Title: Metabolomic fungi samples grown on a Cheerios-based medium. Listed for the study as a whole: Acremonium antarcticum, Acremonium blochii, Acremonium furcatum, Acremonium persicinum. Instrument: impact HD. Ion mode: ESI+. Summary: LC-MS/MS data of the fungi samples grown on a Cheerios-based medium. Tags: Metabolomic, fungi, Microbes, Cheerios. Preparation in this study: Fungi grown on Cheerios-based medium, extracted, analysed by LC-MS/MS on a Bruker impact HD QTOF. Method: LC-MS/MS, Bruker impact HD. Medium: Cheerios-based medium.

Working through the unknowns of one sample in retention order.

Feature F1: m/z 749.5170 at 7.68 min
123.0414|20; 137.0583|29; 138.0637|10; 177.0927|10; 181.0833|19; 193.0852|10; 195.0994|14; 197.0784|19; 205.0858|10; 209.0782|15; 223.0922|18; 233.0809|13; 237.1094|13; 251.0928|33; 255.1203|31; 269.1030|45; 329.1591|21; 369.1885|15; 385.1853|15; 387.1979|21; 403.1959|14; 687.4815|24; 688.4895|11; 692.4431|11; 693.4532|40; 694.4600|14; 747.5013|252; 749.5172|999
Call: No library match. Formula candidates: C41H74NaO10+ 0.14. Precursor loses C4H8 to 693.4532.

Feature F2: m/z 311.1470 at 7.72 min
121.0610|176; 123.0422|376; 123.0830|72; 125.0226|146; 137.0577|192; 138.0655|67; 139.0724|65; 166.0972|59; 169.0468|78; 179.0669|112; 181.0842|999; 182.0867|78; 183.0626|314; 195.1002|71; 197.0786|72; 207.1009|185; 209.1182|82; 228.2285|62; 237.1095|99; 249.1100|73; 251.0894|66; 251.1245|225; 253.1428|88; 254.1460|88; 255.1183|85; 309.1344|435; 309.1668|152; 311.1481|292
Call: Tentative composition C14H24NaO6+. This spectrum alone may not be enough to confirm it. Estimated probability 0.63.
Peaks: m/z 121.0610 C6H10NaO+ (C8H14O5 lost) | m/z 125.0226 C6H5O3+ (C8H19NaO3 lost) | m/z 139.0724 C6H12NaO2+ (C8H12O4 lost) | m/z 169.0468 C6H10NaO4+ (C8H14O2 lost) | m/z 179.0669 C8H12NaO3+ (C6H12O3 lost) | m/z 183.0626 C7H12NaO4+ (C7H12O2 lost) | m/z 197.0786 C8H14NaO4+ (C6H10O2 lost) | m/z 207.1009 C12H15O3+ (C2H9NaO3 lost) | m/z 209.1182 C12H17O3+ (C2H7NaO3 lost) | m/z 237.1095 C11H18NaO4+ (C3H6O2 lost) | m/z 251.0894 C11H16NaO5+ (C3H8O lost) | m/z 251.1245 C12H20NaO4+ (C2H4O2 lost) | m/z 253.1428 C14H21O4+ (H3NaO2 lost) | m/z 255.1183 C11H20NaO5+ (C3H4O lost) | m/z 311.1481 C14H24NaO6+ (precursor)

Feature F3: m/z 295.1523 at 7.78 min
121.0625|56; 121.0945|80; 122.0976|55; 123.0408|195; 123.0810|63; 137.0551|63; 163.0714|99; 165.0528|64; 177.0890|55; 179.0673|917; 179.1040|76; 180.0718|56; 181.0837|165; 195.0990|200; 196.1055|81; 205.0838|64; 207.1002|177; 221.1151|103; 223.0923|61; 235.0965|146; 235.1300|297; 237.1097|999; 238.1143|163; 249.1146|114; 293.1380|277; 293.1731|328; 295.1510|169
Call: Tentative composition C14H24NaO5+. Estimated probability 0.80.
Ranked candidates for C14H24O5 [M+Na]+: 16% 1,2-bis[(4S)-2,2-dimethyl-1,3-dioxolan-4-yl]but-3-en-2-ol, C=CC(O)(CC1COC(C)(C)O1)C1COC(C)(C)O1 | 84% something else
Peaks: m/z 121.0625 C6H10NaO+ (C8H14O4 lost) | m/z 123.0810 C8H11O+ (C6H13NaO4 lost) | m/z 163.0714 C8H12NaO2+ (C6H12O3 lost) | m/z 165.0528 C7H10NaO3+ (C7H14O2 lost) | m/z 177.0890 C9H14NaO2+ (C5H10O3 lost) | m/z 179.0673 C8H12NaO3+ (C6H12O2 lost) | m/z 179.1040 C9H16NaO2+ (C5H8O3 lost) | m/z 181.0837 C8H14NaO3+ (C6H10O2 lost) | m/z 195.0990 C9H16NaO3+ (C5H8O2 lost) | m/z 223.0923 C10H16NaO4+ (C4H8O lost) | m/z 235.1300 C12H20NaO3+ (C2H4O2 lost) | m/z 295.1510 C14H24NaO5+ (precursor)
